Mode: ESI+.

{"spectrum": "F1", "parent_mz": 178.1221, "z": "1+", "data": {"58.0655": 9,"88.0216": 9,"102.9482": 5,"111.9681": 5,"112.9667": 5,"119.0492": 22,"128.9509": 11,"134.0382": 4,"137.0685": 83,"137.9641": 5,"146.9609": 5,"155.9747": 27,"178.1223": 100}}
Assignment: Tentative composition C11H16NO+. Observed at 459 s.

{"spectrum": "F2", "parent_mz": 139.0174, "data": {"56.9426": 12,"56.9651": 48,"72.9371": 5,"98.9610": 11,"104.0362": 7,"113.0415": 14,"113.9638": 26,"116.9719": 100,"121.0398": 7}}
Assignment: Reads as inorganic or metal-containing ion. Observed at 450 s.

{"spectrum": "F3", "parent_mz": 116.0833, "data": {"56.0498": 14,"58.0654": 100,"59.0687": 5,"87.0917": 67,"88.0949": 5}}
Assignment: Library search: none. No confident formula. Low-mass fragments fit 58.0654 C3H8N+, 56.0498 C3H6N+. Observed at 468 s.

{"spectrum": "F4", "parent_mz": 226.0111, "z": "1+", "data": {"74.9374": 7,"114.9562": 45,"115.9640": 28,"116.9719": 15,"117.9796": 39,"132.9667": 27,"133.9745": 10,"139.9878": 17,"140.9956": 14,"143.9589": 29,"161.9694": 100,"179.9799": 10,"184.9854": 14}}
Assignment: Reads as inorganic or metal-containing ion. Observed at 448 s.

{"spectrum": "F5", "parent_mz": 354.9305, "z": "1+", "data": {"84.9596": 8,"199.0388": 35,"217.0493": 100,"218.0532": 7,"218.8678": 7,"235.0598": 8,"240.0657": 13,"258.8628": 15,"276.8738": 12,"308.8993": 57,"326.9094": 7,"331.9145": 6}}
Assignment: Reads as inorganic or metal-containing ion. A better scan would help confirm this. Observed at 465 s.

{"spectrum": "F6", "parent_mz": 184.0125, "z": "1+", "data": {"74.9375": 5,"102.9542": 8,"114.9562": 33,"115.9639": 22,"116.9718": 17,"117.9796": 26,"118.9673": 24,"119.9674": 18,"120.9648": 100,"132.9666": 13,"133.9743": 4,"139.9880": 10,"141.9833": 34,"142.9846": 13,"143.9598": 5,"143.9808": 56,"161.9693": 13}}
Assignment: Reads as inorganic or metal-containing ion. Observed at 461 s.

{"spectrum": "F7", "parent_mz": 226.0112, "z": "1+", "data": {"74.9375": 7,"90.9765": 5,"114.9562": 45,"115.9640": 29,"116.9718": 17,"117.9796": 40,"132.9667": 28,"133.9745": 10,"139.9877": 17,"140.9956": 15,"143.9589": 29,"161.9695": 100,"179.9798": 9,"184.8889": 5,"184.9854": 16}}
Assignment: Reads as inorganic or metal-containing ion. Observed at 469 s.

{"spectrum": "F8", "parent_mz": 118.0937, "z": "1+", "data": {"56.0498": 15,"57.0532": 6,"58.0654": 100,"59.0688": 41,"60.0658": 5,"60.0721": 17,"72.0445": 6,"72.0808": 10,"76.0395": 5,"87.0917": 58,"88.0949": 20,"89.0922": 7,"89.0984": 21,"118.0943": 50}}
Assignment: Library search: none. No confident formula. Observed at 469 s.

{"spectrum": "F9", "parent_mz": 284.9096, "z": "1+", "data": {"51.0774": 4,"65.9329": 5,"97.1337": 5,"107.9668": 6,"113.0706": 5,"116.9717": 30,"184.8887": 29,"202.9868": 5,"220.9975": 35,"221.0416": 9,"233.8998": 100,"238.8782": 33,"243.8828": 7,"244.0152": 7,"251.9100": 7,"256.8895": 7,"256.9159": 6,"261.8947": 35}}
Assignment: Reads as inorganic or metal-containing ion. Observed at 459 s.

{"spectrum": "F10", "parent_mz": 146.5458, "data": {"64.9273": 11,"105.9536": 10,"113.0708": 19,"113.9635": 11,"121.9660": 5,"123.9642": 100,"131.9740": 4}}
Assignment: Reads as inorganic or metal-containing ion. Observed at 448 s.

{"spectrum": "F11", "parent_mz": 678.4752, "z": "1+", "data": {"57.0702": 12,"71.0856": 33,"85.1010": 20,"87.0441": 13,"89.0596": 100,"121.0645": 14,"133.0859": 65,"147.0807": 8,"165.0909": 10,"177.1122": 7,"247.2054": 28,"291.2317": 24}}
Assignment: [M+NH4]+ of C35H64O11; a weak lead is CC(C)CCCCCCc1ccc(OCCOCCOCCOCCOCCOCCOCCOCCOCCOCCO)cc1 or something close to it. Class: Phenol ethers. Observed at 465 s.
Structure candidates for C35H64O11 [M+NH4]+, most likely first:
  CCCCCCCCCc1ccc(OCCOCCOCCOCCOCCOCCOCCOCCOCCOCCO)cc1 0.29
  CCCCCCC(C)(C)c1ccc(OCCOCCOCCOCCOCCOCCOCCOCCOCCOCCO)cc1 0.14
  CC(C)C(C)CC(C)(C)c1ccc(OCCOCCOCCOCCOCCOCCOCCOCCOCCOCCO)cc1 0.06
  CC(C)CCCCCCc1ccc(OCCOCCOCCOCCOCCOCCOCCOCCOCCOCCO)cc1 0.03
  other 0.48
Fragment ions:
  57.0702 C4H9+
  71.0856 C5H11+
  85.1010 C6H13+
  87.0441 C4H7O2+
  89.0596 C4H9O2+
  121.0645 C8H9O+
  133.0859 C6H13O3+
  147.0807 C10H11O+
  165.0909 C10H13O2+
  177.1122 C8H17O4+
  247.2054 C17H27O+
  291.2317 C19H31O2+

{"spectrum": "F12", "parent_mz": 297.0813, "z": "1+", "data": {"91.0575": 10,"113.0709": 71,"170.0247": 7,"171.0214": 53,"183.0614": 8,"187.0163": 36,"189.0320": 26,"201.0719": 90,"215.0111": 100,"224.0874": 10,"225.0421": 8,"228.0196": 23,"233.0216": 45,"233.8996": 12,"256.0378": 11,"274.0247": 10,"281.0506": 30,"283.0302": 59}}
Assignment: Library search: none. No confident formula. Low-mass fragments fit 113.0709 C5H9N2O+. Observed at 453 s.

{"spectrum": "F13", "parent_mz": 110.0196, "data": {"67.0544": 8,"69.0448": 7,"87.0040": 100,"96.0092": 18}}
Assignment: Probably not a sample metabolite as such: magnesium adduct ion, MgC2H4N3O+. A better scan would help confirm this. Observed at 469 s.

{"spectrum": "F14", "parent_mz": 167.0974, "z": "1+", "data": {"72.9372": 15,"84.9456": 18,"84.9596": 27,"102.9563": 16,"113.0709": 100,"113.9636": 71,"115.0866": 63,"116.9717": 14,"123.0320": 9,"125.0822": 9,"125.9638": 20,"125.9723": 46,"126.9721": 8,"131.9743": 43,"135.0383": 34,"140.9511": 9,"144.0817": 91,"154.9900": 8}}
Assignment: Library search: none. No confident formula. Observed at 463 s.

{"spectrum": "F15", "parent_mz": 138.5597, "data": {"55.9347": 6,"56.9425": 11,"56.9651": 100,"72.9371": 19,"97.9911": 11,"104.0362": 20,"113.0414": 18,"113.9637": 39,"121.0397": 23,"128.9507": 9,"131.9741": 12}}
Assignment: Reads as inorganic or metal-containing ion. Observed at 447 s.

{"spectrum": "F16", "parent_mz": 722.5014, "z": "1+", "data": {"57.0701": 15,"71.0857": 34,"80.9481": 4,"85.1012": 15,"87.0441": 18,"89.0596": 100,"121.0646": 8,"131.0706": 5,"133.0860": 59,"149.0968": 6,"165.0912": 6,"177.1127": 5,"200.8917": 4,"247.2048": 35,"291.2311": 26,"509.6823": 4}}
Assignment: [M+NH4]+ of C37H68O12; a weak lead is CCCCCCCCCc1ccc(OCCOCCOCCOCCOCCOCCOCCOCCOCCOCCOCCO)cc1 or something close to it. Observed at 464 s.
Structure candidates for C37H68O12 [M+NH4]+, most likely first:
  CCCCCCCCCc1ccc(OCCOCCOCCOCCOCCOCCOCCOCCOCCOCCOCCO)cc1 0.37
  CCCCCCC(C)(C)c1ccc(OCCOCCOCCOCCOCCOCCOCCOCCOCCOCCOCCO)cc1 0.11
  CCC(C)CCC(CC)c1ccc(OCCOCCOCCOCCOCCOCCOCCOCCOCCOCCOCCO)cc1 0.06
  other 0.46
Fragment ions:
  57.0701 C4H9+
  71.0857 C5H11+
  85.1012 C6H13+
  87.0441 C4H7O2+
  89.0596 C4H9O2+
  121.0646 C8H9O+
  131.0706 C6H11O3+
  133.0860 C6H13O3+
  149.0968 C10H13O+
  165.0912 C10H13O2+
  177.1127 C8H17O4+
  247.2048 C17H27O+
  291.2311 C19H31O2+

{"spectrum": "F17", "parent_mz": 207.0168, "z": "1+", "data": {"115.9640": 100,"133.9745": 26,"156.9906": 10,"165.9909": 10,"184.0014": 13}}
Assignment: Reads as inorganic or metal-containing ion. Observed at 449 s.

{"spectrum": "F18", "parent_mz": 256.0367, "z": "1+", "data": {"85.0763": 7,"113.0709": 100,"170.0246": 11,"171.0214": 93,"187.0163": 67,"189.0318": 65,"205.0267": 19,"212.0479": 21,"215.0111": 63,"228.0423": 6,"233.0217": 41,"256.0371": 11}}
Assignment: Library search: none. No confident formula. Precursor loses CO2 to 212.0479. Low-mass fragments fit 113.0709 C5H9N2O+. Observed at 457 s.

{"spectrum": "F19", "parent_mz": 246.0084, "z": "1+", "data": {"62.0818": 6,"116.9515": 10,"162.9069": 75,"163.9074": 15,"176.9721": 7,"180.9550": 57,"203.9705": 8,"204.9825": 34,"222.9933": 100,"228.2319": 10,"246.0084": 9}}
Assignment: Reads as inorganic or metal-containing ion. Observed at 460 s.

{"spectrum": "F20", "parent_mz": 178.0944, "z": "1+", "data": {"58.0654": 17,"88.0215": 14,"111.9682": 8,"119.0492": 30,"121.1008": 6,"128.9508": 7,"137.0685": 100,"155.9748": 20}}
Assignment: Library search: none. No confident formula. Low-mass fragments fit 58.0654 C3H8N+. Observed at 456 s.

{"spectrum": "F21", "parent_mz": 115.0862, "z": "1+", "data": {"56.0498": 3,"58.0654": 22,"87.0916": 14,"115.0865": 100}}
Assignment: [M+H]+ of C5H10N2O; best candidate, uncertain: 1,3-Dimethyl-2-imidazolidinone, CN1CCN(C)C1=O. Observed at 454 s.
Structure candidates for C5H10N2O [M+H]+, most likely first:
  1,3-Dimethyl-2-imidazolidinone, CN1CCN(C)C1=O 0.68
  1-methylpiperazin-2-one, CN1CCNCC1=O 0.07
  other 0.25
Fragment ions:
  56.0498 C3H6N+ (C2H5NO lost)
  58.0654 C3H8N+ (C2H3NO lost)
  87.0916 C4H11N2+ (CO lost)
  115.0865 precursor

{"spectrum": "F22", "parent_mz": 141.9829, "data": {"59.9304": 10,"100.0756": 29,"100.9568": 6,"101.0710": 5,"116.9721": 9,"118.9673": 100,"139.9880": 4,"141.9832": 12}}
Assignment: Reads as inorganic or metal-containing ion. Observed at 448 s.

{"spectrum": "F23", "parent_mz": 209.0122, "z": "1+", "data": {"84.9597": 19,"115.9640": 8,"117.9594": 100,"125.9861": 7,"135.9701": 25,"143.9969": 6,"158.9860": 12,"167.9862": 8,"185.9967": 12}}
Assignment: Reads as inorganic or metal-containing ion. Observed at 458 s.

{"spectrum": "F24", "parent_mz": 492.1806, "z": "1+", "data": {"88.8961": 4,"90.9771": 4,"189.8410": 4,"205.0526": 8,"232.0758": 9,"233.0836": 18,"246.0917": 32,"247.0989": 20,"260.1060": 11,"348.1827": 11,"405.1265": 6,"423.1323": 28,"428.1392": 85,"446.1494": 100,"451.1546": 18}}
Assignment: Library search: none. Candidate ion formulas, none certain: C31H26NO5+ (score 0.09, explains 77%). Observed at 472 s.

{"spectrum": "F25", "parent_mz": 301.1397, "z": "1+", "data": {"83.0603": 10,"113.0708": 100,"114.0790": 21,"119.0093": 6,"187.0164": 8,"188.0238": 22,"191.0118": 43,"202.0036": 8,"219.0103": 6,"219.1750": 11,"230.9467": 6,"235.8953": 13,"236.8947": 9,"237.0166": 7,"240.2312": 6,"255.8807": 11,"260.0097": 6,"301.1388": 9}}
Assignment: Tentative composition C16H22NaO4+. This ion alone may not settle the call. Some main peaks are unassigned, so the spectrum may be mixed. Observed at 454 s.

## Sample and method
Instrument: Q Exactive
Run type: blank
Method: LC-MS/MS, Q Exactive, DDA
Title: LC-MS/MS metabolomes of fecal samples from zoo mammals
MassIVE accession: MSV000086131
